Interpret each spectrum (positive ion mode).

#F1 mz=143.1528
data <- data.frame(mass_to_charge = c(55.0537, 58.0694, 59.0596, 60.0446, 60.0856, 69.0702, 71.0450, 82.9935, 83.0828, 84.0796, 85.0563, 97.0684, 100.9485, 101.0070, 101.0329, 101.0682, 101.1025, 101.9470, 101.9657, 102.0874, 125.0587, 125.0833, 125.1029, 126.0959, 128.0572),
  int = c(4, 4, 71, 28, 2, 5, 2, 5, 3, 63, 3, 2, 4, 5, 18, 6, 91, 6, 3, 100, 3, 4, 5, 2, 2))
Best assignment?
Neutral losses: C3H9N to 84.0796. Low-mass fragments fit 69.0702 C5H9+, 59.0596 C2H7N2+. Retention 13 s.

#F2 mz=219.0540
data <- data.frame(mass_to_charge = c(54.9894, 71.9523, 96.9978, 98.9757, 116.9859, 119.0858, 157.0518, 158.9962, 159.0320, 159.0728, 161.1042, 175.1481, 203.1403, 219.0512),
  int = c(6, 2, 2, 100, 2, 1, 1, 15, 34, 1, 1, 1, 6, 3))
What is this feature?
Likely metal adduct ion. Confidence 0.60. Retention 11 s.

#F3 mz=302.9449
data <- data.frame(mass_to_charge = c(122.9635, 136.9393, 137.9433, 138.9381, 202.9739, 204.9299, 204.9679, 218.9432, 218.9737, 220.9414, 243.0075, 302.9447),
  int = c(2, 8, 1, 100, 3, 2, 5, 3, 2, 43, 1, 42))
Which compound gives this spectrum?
Likely inorganic or metal-containing ion. Confidence 0.80. Retention 23 s.

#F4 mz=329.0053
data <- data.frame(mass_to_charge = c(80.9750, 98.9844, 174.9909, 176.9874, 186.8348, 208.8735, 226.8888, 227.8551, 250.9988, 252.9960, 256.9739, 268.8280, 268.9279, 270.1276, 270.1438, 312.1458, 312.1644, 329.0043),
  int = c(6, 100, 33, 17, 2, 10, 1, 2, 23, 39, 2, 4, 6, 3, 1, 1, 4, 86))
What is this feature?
Ion formula probably C9H19Cl3O4P+. What was isolated is the M+2 isotope of that ion. Retention 17 s.

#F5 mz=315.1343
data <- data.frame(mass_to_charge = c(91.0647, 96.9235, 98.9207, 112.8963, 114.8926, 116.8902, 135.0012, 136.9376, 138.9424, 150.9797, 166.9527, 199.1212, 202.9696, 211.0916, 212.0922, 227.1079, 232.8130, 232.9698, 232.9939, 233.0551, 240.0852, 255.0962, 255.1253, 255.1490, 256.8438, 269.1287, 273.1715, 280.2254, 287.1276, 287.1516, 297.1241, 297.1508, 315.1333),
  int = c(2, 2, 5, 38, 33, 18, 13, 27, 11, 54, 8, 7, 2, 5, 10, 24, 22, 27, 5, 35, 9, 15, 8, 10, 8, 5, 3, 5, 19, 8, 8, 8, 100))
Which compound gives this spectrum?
Ion formula probably C17H19N2O4+. A better scan would help confirm this. Retention 22 s.

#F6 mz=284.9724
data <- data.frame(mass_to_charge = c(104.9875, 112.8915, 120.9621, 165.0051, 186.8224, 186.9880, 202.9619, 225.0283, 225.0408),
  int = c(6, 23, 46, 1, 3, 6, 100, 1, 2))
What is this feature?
Likely inorganic or metal-containing ion. Confidence 0.80. Retention 23 s.

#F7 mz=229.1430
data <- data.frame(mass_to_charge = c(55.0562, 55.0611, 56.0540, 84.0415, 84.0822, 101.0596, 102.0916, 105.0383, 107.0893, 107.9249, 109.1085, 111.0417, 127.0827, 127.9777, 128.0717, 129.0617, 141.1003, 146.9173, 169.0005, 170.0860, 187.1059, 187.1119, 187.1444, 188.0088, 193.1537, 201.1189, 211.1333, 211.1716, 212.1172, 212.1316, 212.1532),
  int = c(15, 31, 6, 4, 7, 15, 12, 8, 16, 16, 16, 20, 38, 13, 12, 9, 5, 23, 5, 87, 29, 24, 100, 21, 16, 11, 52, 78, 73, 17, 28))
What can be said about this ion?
Neutral losses: NH3 to 212.1172, H2O to 211.1333. Retention 14 s.

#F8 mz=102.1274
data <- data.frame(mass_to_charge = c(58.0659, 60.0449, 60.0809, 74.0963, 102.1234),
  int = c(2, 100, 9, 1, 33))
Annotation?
Ion formula probably C6H16N+. Retention 5 s.

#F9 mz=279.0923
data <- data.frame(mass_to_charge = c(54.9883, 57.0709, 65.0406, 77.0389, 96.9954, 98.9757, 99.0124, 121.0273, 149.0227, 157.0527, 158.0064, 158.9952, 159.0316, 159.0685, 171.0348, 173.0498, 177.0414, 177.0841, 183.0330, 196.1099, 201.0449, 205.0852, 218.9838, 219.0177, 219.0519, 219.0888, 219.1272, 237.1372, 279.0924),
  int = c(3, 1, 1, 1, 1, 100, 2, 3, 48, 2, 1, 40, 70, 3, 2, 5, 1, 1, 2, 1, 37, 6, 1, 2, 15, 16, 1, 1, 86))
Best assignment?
Likely metal adduct ion. Confidence 0.56. Retention 7 s.

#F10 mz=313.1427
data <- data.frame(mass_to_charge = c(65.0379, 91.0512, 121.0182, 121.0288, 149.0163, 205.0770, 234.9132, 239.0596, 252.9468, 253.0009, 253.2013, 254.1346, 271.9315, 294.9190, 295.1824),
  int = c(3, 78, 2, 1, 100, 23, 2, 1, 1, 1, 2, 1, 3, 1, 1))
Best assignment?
Ion formula probably C19H21O4+. Some main peaks are unassigned, so the spectrum may be mixed. Retention 8 s.

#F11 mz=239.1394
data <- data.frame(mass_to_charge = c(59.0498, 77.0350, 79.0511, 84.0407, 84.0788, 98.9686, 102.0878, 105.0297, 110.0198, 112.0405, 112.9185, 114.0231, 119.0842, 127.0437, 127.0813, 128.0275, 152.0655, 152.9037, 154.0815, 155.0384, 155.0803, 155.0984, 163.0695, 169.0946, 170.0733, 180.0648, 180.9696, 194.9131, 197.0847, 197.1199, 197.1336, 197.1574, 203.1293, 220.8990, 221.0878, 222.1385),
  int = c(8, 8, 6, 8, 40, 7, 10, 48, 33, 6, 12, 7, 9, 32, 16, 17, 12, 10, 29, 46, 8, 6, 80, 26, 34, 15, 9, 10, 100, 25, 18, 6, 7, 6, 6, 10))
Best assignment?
Neutral losses: C3H9N to 180.0648. Low-mass fragments fit 59.0498 C3H7O+. Retention 16 s.

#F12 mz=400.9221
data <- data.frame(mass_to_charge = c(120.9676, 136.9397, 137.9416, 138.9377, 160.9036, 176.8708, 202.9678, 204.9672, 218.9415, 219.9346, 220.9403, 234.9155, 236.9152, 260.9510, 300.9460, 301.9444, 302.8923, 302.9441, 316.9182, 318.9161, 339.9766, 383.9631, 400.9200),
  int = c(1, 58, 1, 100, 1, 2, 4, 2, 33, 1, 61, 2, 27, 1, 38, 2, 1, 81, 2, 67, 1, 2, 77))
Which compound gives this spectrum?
Likely inorganic or metal-containing ion. Confidence 0.80. Retention 23 s.

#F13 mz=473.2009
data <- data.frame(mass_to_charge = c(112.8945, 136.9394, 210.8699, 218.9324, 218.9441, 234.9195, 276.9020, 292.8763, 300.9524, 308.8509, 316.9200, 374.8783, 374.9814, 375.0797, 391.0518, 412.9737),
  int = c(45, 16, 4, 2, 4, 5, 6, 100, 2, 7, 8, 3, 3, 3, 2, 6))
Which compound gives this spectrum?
Ion formula probably C20H34NaO11+. Another ion of the same compound would help confirm this. Retention 22 s.

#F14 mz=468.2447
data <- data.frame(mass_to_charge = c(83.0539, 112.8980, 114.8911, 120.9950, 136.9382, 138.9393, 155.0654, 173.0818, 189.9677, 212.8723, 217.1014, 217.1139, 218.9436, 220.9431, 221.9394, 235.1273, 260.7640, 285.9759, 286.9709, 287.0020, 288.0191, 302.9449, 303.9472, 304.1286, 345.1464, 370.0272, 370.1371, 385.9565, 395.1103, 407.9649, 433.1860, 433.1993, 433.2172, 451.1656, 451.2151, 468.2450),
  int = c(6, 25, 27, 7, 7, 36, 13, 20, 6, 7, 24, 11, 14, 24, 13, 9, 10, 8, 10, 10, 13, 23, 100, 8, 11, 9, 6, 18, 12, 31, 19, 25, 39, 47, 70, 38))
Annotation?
Ion formula probably C20H38NO11+. A better scan would help confirm this. Some main peaks are unassigned, so the spectrum may be mixed. Retention 22 s.

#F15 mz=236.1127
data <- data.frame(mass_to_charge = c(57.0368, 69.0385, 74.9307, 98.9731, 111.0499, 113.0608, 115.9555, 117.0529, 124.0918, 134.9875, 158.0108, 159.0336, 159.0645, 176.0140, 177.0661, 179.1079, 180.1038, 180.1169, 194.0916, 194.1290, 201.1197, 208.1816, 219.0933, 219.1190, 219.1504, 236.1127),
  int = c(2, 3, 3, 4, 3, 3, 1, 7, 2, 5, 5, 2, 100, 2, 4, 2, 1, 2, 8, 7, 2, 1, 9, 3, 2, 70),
  assignment = c(NA, NA, NA, NA, NA, NA, NA, NA, NA, NA, NA, NA, "C7H11O4+ loss of C2H7NO2", NA, NA, NA, NA, NA, NA, NA, NA, NA, NA, NA, NA, "C9H18NO6+ precursor"))
Best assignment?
Likely triacetin, CC(=O)OCC(COC(C)=O)OC(C)=O or a close isomer (C9H14O6, [M+NH4]+). Confidence 0.77. Retention 12 s.
Structure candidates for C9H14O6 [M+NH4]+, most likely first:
- 0.39 triacetin, CC(=O)OCC(COC(C)=O)OC(C)=O
- 0.61 something else

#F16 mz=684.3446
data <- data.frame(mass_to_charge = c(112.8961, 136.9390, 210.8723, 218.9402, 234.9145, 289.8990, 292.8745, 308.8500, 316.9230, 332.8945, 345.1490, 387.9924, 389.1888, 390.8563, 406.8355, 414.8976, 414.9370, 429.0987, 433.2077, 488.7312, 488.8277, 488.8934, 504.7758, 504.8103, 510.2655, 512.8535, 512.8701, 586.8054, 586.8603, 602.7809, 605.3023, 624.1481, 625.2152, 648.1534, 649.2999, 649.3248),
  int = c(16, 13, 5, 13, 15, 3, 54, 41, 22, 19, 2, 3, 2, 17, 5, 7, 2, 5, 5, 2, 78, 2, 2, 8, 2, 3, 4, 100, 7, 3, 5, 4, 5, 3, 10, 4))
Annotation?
Composition C30H54NO16+; not identified further. A better scan would help confirm this. Some main peaks are unassigned, so the spectrum may be mixed. Retention 23 s.

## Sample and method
Organism: Homo sapiens
Run details: material: plasma
Project: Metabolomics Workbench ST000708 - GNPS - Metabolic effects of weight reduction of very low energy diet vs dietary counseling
